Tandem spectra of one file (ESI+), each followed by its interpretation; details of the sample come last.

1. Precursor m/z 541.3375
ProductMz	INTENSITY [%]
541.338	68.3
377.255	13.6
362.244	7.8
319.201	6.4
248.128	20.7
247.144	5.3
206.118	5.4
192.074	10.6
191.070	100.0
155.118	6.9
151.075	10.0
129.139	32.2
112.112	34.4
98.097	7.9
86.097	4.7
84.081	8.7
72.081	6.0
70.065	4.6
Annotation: Ion C30H45N4O5+, likely [M+H]+ of C30H44N4O5; structure open. Elutes at 2.1 min.
Annotated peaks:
541.338 precursor
377.255 C20H33N4O3+
362.244 C20H32N3O3+
319.201 C18H27N2O3+
248.128 C14H18NO3+
247.144 C14H19N2O2+
206.118 C12H16NO2+
191.070 C11H11O3+
155.118 C8H15N2O+
151.075 C9H11O2+
129.139 C7H17N2+
112.112 C7H14N+
98.097 C6H12N+
86.097 C5H12N+
84.081 C5H10N+
72.081 C4H10N+
70.065 C4H8N+

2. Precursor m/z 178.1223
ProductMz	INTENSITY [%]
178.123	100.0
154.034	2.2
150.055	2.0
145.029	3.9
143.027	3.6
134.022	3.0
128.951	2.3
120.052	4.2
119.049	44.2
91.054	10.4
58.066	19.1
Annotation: The ion is C11H16NO+. This scan alone may not settle the call. Elutes at 2.1 min.
Annotated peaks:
178.123 precursor
119.049 C8H7O+ loss of C3H9N
91.054 C7H7+ loss of C4H9NO
58.066 C3H8N+
Structure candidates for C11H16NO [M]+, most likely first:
(3-formylphenyl)methyl-trimethylazanium, C[N+](C)(C)Cc1cccc(C=O)c1: 0.07
(2-formylphenyl)methyl-trimethylazanium, C[N+](C)(C)Cc1ccccc1C=O: 0.04
not listed: 0.89

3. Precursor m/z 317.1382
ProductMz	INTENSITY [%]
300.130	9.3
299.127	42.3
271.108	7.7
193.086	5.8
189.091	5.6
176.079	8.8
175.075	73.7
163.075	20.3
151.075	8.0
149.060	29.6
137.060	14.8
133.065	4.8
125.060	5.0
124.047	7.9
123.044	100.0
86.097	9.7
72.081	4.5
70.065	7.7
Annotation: Ion formula probably C18H21O5+. Elutes at 2.1 min.
Annotated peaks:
299.127 C18H19O4+ loss of H2O
193.086 C11H13O3+
189.091 C12H13O2+
175.075 C11H11O2+
163.075 C10H11O2+
151.075 C9H11O2+
149.060 C9H9O2+
137.060 C8H9O2+
133.065 C9H9O+
125.060 C7H9O2+
123.044 C7H7O2+

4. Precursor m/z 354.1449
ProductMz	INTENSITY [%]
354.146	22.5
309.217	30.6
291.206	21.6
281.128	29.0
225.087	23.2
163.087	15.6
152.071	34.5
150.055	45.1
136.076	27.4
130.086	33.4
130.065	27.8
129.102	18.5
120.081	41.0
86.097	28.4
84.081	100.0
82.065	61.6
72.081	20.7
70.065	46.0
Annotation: Tentatively Cc1ncc(CO)c(C2NC(C(=O)O)Cc3c2[nH]c2ccccc32)c1O (C19H19N3O4, [M+H]+). Elutes at 2.1 min.
Annotated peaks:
354.146 precursor
281.128 C17H17N2O2+ loss of C2H3NO2
225.087 C10H13N2O4+
163.087 C9H11N2O+
152.071 C8H10NO2+
150.055 C8H8NO2+
136.076 C8H10NO+
130.086 C6H12NO2+
130.065 C9H8N+
129.102 C6H13N2O+
120.081 C8H10N+
86.097 C5H12N+
84.081 C5H10N+
82.065 C5H8N+
72.081 C4H10N+
70.065 C4H8N+
Structure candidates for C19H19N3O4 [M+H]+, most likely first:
Cc1ncc(CO)c(C2NC(C(=O)O)Cc3c2[nH]c2ccccc32)c1O: 0.51
not listed: 0.49

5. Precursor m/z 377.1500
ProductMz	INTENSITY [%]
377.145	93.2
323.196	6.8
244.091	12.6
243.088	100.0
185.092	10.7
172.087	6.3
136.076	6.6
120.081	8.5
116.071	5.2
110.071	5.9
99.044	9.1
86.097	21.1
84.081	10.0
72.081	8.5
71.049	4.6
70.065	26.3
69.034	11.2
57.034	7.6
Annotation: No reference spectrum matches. Formula: undetermined. Fragments with one fitting formula: 172.087 C10H10N3+, 136.076 C8H10NO+, 120.081 C8H10N+, 116.071 C5H10NO2+, 110.071 C5H8N3+, 99.044 C5H7O2+, 86.097 C5H12N+, 84.081 C5H10N+, 72.081 C4H10N+, 70.065 C4H8N+, 69.034 C4H5O+, 57.034 C3H5O+. Commonly read as 86.097 (leucine or isoleucine immonium), 70.065 (proline immonium), though other structures fit. Elutes at 2.1 min.

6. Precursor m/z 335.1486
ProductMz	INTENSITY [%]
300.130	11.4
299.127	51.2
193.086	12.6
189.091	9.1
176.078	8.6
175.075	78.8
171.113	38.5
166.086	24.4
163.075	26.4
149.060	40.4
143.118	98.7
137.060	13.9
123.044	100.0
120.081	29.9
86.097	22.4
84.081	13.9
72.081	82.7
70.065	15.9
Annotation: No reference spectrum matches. Formula: undetermined. Precursor loses 2 H2O to 299.127. Fragments with one fitting formula: 171.113 C8H15N2O2+, 120.081 C8H10N+, 86.097 C5H12N+, 84.081 C5H10N+, 72.081 C4H10N+, 70.065 C4H8N+. Commonly read as 120.081 (phenylalanine immonium), 86.097 (leucine or isoleucine immonium), 70.065 (proline immonium), though other structures fit. Elutes at 2.1 min.

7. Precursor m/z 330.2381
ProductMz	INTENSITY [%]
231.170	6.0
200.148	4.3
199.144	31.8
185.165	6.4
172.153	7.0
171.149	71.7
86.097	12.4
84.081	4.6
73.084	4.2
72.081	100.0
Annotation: Ion C16H32N3O4+, likely [M+H]+ of C16H31N3O4; structure open. Elutes at 2.1 min.
Annotated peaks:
231.170 C11H23N2O3+ loss of C5H9NO
199.144 C10H19N2O2+
185.165 C10H21N2O+
171.149 C9H19N2O+
86.097 C5H12N+
84.081 C5H10N+
72.081 C4H10N+
Structure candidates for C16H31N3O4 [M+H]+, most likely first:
Val-Val-Leu, CC(C)CC(NC(=O)C(NC(=O)C(N)C(C)C)C(C)C)C(=O)O: 0.29
Val-Val-Ile, CCC(C)C(NC(=O)C(NC(=O)C(N)C(C)C)C(C)C)C(=O)O: 0.18
not listed: 0.53

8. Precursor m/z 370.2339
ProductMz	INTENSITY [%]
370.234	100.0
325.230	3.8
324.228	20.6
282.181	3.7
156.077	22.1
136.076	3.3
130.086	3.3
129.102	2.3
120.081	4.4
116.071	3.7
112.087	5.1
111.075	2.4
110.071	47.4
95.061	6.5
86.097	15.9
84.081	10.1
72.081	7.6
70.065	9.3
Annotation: Ion formula probably C18H32N3O5+. This scan alone may not settle the call. Elutes at 2.1 min.
Annotated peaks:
370.234 precursor
324.228 C17H30N3O3+ loss of CH2O2
282.181 C14H24N3O3+ loss of C4H8O2
156.077 C6H10N3O2+
136.076 C8H10NO+
130.086 C6H12NO2+
129.102 C6H13N2O+
120.081 C8H10N+
116.071 C5H10NO2+
112.087 C5H10N3+
110.071 C5H8N3+
95.061 C5H7N2+
86.097 C5H12N+
84.081 C5H10N+
72.081 C4H10N+
70.065 C4H8N+

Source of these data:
Species: Mus musculus
Acquired on: Q Exactive
Preparation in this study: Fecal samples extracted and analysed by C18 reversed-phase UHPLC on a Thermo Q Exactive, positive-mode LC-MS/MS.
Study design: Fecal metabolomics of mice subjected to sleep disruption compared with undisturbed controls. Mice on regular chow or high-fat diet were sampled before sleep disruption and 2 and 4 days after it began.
Method: C18 RP UHPLC, Q Exactive, positive mode
Latitude and longitude as deposited: 42.06 N, 87.67 W
Time: day 4 of sleep disruption
Treatment: sleep disruption
Material: feces
Medium: regular chow diet
Strain: C57BL/6N
Study: ONR MouseStudy
Tags: Sleep Disruption
